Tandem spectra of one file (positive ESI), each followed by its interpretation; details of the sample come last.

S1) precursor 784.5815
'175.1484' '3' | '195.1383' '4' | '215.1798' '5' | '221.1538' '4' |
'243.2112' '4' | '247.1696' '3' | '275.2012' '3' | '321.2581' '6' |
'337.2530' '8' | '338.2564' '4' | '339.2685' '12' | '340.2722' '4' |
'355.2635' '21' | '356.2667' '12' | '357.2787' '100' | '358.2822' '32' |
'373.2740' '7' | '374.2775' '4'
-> [M+H]+ of C48H78O8; a weak lead is CC(CCC(=O)O)C1CCC2C3C(O)CC4CC(OC(=O)CCC(C)C5CCC6C7C(O)CC8CC(O)CCC8(C)C7CC(O)C56C)CCC4(C)C3CCC12C or something close to it. The selected precursor is its M+1 isotope peak. RT 16.2 min.

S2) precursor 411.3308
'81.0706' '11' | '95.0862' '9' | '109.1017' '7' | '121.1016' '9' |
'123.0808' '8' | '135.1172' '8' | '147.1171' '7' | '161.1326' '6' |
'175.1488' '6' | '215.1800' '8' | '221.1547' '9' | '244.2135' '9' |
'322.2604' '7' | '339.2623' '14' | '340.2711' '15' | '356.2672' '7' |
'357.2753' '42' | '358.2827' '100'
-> By mass alone: 161.1326 C12H17+, 147.1171 C11H15+, 135.1172 C10H15+, 121.1016 C9H13+, 109.1017 C8H13+, 95.0862 C7H11+, 81.0706 C6H9+. RT 16.3 min.

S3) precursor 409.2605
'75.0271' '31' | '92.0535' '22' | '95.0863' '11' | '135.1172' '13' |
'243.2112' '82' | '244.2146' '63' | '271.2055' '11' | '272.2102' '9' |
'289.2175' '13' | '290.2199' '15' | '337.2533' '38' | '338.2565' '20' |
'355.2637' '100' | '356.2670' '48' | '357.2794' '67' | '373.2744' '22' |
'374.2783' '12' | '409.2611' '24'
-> By mass alone: 135.1172 C10H15+, 95.0863 C7H11+. RT 16.2 min.

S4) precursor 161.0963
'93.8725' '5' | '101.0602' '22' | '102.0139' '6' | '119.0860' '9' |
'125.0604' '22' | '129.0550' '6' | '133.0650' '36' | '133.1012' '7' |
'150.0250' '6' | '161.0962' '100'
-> Composition C11H13O+; not identified further. RT 18.1 min.

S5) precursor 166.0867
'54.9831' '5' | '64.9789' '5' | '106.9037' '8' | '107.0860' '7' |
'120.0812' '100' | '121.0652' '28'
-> Tentatively Phenylalanine, NC(Cc1ccccc1)C(=O)O (C9H11NO2, [M+H]+). RT 18.9 min.
Assigned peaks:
m/z 107.0860 C8H11+ (loss of CHNO2)
m/z 120.0812 C8H10N+ (loss of CH2O2)
m/z 121.0652 C8H9O+ (loss of CH3NO)
Candidates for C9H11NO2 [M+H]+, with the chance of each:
Phenylalanine, NC(Cc1ccccc1)C(=O)O 0.52
Atrolactamide, CC(O)(C(N)=O)c1ccccc1 0.03
not listed 0.45

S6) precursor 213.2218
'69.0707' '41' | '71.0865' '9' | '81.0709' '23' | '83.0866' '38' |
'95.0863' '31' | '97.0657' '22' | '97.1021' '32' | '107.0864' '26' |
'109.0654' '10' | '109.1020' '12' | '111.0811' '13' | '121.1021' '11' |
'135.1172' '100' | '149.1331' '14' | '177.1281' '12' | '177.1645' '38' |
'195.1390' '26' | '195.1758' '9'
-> Ion C14H29O+, likely [M+H]+ of C14H28O; structure open. RT 18.7 min.

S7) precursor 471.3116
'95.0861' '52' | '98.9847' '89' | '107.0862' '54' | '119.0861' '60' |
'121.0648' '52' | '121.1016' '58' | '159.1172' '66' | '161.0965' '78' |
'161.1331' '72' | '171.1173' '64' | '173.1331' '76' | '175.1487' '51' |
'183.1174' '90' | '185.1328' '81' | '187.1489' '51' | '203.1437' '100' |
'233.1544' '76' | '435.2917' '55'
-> Ion C29H43O5+, likely [M+H]+ of C29H42O5; structure open. RT 16.7 min.
Assigned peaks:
m/z 95.0861 C7H11+
m/z 107.0862 C8H11+
m/z 119.0861 C9H11+
m/z 121.0648 C8H9O+
m/z 121.1016 C9H13+
m/z 159.1172 C12H15+
m/z 161.0965 C11H13O+
m/z 161.1331 C12H17+
m/z 171.1173 C13H15+
m/z 173.1331 C13H17+
m/z 175.1487 C13H19+
m/z 183.1174 C14H15+
m/z 185.1328 C14H17+
m/z 187.1489 C14H19+
m/z 203.1437 C14H19O+
m/z 233.1544 C15H21O2+
m/z 435.2917 C29H39O3+ (loss of 2 H2O)

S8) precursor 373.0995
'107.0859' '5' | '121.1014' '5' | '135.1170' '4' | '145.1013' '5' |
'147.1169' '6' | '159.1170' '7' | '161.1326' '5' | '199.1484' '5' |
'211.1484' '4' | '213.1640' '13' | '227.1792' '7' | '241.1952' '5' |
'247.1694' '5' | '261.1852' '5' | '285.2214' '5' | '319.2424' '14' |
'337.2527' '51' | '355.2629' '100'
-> By mass alone: 159.1170 C12H15+, 147.1169 C11H15+, 121.1014 C9H13+, 107.0859 C8H11+. RT 16.4 min.

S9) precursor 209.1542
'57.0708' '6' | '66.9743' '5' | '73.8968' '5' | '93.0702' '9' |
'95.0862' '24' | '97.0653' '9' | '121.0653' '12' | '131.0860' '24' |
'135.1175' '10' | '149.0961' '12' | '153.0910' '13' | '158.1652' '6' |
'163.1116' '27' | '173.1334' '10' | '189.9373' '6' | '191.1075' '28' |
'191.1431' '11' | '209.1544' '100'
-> Composition C13H21O2+; not identified further. RT 18.3 min.
Assigned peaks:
m/z 57.0708 C4H9+ (loss of C9H12O2)
m/z 93.0702 C7H9+ (loss of C6H12O2)
m/z 95.0862 C7H11+ (loss of C6H10O2)
m/z 97.0653 C6H9O+ (loss of C7H12O)
m/z 121.0653 C8H9O+ (loss of C5H12O)
m/z 131.0860 C10H11+ (loss of C3H10O2)
m/z 135.1175 C10H15+ (loss of C3H6O2)
m/z 149.0961 C10H13O+ (loss of C3H8O)
m/z 153.0910 C9H13O2+ (loss of C4H8)
m/z 163.1116 C11H15O+ (loss of C2H6O)
m/z 173.1334 C13H17+ (loss of 2 H2O)
m/z 191.1431 C13H19O+ (loss of H2O)
m/z 209.1544 C13H21O2+ (precursor)

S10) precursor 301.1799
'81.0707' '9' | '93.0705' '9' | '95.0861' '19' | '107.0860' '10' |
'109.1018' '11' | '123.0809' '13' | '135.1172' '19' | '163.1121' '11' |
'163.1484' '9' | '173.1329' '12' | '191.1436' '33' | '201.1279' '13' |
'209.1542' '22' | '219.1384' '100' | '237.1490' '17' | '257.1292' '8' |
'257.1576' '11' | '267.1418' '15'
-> Ion formula probably C19H25O3+. May be an in-source fragment. RT 14.4 min.
Assigned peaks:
m/z 81.0707 C6H9+
m/z 93.0705 C7H9+
m/z 95.0861 C7H11+
m/z 107.0860 C8H11+ (loss of C11H14O3)
m/z 109.1018 C8H13+ (loss of C11H12O3)
m/z 123.0809 C8H11O+ (loss of C11H14O2)
m/z 135.1172 C10H15+ (loss of C9H10O3)
m/z 163.1121 C11H15O+ (loss of C8H10O2)
m/z 163.1484 C12H19+ (loss of C7H6O3)
m/z 173.1329 C13H17+ (loss of C6H8O3)
m/z 191.1436 C13H19O+ (loss of C6H6O2)
m/z 201.1279 C14H17O+ (loss of C5H8O2)
m/z 209.1542 C13H21O2+ (loss of C6H4O)
m/z 219.1384 C14H19O2+ (loss of C5H6O)
m/z 237.1490 C14H21O3+ (loss of C5H4)

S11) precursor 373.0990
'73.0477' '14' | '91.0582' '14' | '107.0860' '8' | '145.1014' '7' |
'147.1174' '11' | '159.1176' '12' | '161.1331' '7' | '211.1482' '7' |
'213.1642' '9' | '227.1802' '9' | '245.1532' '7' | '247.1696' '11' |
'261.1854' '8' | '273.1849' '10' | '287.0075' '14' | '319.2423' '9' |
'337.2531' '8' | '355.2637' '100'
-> By mass alone: 161.1331 C12H17+, 159.1176 C12H15+, 147.1174 C11H15+, 145.1014 C11H13+, 107.0860 C8H11+. RT 19.5 min.

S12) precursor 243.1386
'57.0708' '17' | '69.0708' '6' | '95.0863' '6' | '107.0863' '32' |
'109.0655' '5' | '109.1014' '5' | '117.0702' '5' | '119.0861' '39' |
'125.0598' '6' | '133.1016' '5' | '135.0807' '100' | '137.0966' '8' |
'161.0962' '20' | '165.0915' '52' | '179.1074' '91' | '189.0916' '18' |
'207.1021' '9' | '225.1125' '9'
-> Ion C16H19O2+, likely [M+H]+ of C16H18O2; structure open. RT 18.5 min.
Assigned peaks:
m/z 57.0708 C4H9+ (loss of C12H10O2)
m/z 69.0708 C5H9+ (loss of C11H10O2)
m/z 95.0863 C7H11+ (loss of C9H8O2)
m/z 107.0863 C8H11+ (loss of C8H8O2)
m/z 109.0655 C7H9O+ (loss of C9H10O)
m/z 109.1014 C8H13+ (loss of C8H6O2)
m/z 117.0702 C9H9+ (loss of C7H10O2)
m/z 119.0861 C9H11+ (loss of C7H8O2)
m/z 125.0598 C7H9O2+ (loss of C9H10)
m/z 133.1016 C10H13+ (loss of C6H6O2)
m/z 135.0807 C9H11O+ (loss of C7H8O)
m/z 137.0966 C9H13O+ (loss of C7H6O)
m/z 161.0962 C11H13O+ (loss of C5H6O)
m/z 165.0915 C10H13O2+ (loss of C6H6)
m/z 179.1074 C11H15O2+ (loss of C5H4)
m/z 189.0916 C12H13O2+ (loss of C4H6)

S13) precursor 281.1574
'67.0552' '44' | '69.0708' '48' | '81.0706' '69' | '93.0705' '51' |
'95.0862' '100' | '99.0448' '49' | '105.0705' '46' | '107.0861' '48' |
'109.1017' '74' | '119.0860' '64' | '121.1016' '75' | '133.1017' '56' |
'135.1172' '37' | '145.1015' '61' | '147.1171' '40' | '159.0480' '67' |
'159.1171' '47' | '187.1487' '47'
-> Candidate ion formulas, none certain: C16H25O2S+ (100% of fragment height). Assuming C16H25O2S+: assigned ions: 187.1487 C14H19+, 159.1171 C12H15+, 159.0480 C7H11O2S+, 147.1171 C11H15+, 145.1015 C11H13+, 135.1172 C10H15+, 133.1017 C10H13+, 121.1016 C9H13+, 119.0860 C9H11+, 109.1017 C8H13+, 107.0861 C8H11+, 105.0705 C8H9+, 99.0448 C5H7O2+, 95.0862 C7H11+, 93.0705 C7H9+, 81.0706 C6H9+, 69.0708 C5H9+, 67.0552 C5H7+. RT 14.7 min.

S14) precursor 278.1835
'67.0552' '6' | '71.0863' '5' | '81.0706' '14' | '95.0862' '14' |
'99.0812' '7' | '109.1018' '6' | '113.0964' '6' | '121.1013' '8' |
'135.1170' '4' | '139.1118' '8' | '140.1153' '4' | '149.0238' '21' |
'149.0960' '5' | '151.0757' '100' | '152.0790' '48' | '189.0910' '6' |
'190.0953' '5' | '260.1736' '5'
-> By mass alone: 121.1013 C9H13+, 109.1018 C8H13+, 99.0812 C6H11O+, 95.0862 C7H11+, 81.0706 C6H9+, 67.0552 C5H7+. RT 15.6 min.

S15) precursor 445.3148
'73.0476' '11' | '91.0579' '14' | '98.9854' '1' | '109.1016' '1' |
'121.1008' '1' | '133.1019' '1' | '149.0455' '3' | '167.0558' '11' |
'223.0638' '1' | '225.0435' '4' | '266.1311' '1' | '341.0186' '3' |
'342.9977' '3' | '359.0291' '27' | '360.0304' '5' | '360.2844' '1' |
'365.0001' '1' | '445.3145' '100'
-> Reads as siloxane background ion. RT 17.5 min.

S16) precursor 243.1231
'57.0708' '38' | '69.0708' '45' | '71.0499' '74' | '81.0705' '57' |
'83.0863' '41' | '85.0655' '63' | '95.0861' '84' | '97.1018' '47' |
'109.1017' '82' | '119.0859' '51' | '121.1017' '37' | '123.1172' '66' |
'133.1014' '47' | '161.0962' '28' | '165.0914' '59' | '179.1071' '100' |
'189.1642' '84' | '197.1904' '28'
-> Ion C12H19O5+, likely [M+H]+ of C12H18O5; structure open. RT 15.9 min.
Assigned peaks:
m/z 57.0708 C4H9+ (loss of C8H10O5)
m/z 69.0708 C5H9+ (loss of C7H10O5)
m/z 71.0499 C4H7O+ (loss of C8H12O4)
m/z 81.0705 C6H9+ (loss of C6H10O5)
m/z 83.0863 C6H11+ (loss of C6H8O5)
m/z 85.0655 C5H9O+ (loss of C7H10O4)
m/z 95.0861 C7H11+ (loss of C5H8O5)
m/z 97.1018 C7H13+ (loss of C5H6O5)
m/z 109.1017 C8H13+ (loss of C4H6O5)
m/z 119.0859 C9H11+ (loss of C3H8O5)
m/z 121.1017 C9H13+ (loss of C3H6O5)
m/z 123.1172 C9H15+ (loss of C3H4O5)
m/z 133.1014 C10H13+ (loss of C2H6O5)
m/z 161.0962 C11H13O+ (loss of CH6O4)
m/z 165.0914 C10H13O2+ (loss of C2H6O3)
m/z 179.1071 C11H15O2+ (loss of CH2O2 + H2O)

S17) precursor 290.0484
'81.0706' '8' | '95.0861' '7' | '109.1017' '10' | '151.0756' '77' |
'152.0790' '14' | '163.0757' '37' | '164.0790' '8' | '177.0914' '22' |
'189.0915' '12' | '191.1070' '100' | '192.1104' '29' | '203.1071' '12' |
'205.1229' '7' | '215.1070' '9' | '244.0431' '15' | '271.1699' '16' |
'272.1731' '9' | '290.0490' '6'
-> Precursor loses CH2O2 to 244.0431. By mass alone: 81.0706 C6H9+. RT 15.0 min.

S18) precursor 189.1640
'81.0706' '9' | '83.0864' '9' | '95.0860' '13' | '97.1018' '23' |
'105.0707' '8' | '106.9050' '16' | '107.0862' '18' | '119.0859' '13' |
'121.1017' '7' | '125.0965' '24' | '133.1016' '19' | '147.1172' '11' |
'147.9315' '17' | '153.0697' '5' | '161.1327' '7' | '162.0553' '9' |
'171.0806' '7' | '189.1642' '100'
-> Composition C14H21+; not identified further. A better scan would help confirm this. RT 14.7 min.
Assigned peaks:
m/z 81.0706 C6H9+ (loss of C8H12)
m/z 83.0864 C6H11+ (loss of C8H10)
m/z 95.0860 C7H11+ (loss of C7H10)
m/z 97.1018 C7H13+ (loss of C7H8)
m/z 105.0707 C8H9+ (loss of C6H12)
m/z 107.0862 C8H11+ (loss of C6H10)
m/z 119.0859 C9H11+ (loss of C5H10)
m/z 121.1017 C9H13+ (loss of C5H8)
m/z 133.1016 C10H13+ (loss of C4H8)
m/z 147.1172 C11H15+ (loss of C3H6)
m/z 161.1327 C12H17+ (loss of C2H4)
m/z 189.1642 C14H21+ (precursor)

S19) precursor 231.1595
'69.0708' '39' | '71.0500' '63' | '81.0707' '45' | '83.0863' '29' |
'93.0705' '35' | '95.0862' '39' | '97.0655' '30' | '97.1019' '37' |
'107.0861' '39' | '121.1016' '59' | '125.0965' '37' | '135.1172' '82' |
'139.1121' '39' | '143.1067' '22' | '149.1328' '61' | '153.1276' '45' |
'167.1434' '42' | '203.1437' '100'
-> Ion C12H23O4+, likely [M+H]+ of C12H22O4; structure open. RT 14.7 min.
Assigned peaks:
m/z 69.0708 C5H9+ (loss of C7H14O4)
m/z 71.0500 C4H7O+ (loss of C8H16O3)
m/z 81.0707 C6H9+ (loss of C6H14O4)
m/z 83.0863 C6H11+ (loss of C6H12O4)
m/z 93.0705 C7H9+ (loss of C5H14O4)
m/z 95.0862 C7H11+ (loss of C5H12O4)
m/z 97.0655 C6H9O+ (loss of C6H14O3)
m/z 97.1019 C7H13+ (loss of C5H10O4)
m/z 107.0861 C8H11+ (loss of C4H12O4)
m/z 121.1016 C9H13+ (loss of C3H10O4)
m/z 125.0965 C8H13O+ (loss of C4H10O3)
m/z 135.1172 C10H15+ (loss of C2H8O4)
m/z 139.1121 C9H15O+ (loss of C3H8O3)
m/z 143.1067 C8H15O2+ (loss of C4H8O2)
m/z 149.1328 C11H17+ (loss of CH6O4)
m/z 153.1276 C10H17O+ (loss of C2H6O3)
m/z 167.1434 C11H19O+ (loss of CH2O2 + H2O)

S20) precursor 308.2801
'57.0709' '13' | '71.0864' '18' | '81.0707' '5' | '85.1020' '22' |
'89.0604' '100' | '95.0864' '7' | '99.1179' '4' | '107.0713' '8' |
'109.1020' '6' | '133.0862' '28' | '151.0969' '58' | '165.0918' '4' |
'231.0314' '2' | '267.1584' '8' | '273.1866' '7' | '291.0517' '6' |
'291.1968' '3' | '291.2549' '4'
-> [M+NH4]+ of C16H34O4; a weak lead is 2-[2-(2-decoxyethoxy)ethoxy]ethanol, CCCCCCCCCCOCCOCCOCCO or something close to it. Class: Organooxygen compounds. RT 17.6 min.
Assigned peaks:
m/z 57.0709 C4H9+
m/z 71.0864 C5H11+
m/z 81.0707 C6H9+
m/z 85.1020 C6H13+
m/z 95.0864 C7H11+
m/z 107.0713 C4H11O3+
m/z 109.1020 C8H13+ (loss of C8H25NO4)
m/z 151.0969 C6H15O4+ (loss of C10H23N)
Candidates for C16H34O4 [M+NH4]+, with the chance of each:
2-[2-(2-decoxyethoxy)ethoxy]ethanol, CCCCCCCCCCOCCOCCOCCO 0.53
2-[2-[2-(8-methylnonoxy)ethoxy]ethoxy]ethanol, CC(C)CCCCCCCOCCOCCOCCO 0.11
not listed 0.36

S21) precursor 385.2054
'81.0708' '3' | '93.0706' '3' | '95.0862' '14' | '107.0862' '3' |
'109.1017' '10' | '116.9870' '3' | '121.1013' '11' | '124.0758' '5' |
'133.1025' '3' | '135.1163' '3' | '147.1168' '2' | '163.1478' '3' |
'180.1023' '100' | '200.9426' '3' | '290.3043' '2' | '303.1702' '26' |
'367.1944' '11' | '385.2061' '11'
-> Precursor loses H2O to 367.1944. By mass alone: 121.1013 C9H13+, 109.1017 C8H13+, 95.0862 C7H11+. RT 18.6 min.

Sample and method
Organism or sample type: Mus musculus
MS platform: Q-Exactive
Study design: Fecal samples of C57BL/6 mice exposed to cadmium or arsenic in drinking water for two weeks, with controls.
Strain: C57BL/6
Method: nanoLC Q-Exactive positive DDA
Time: 2 weeks exposure
Medium: drinking water
Material: feces
Study: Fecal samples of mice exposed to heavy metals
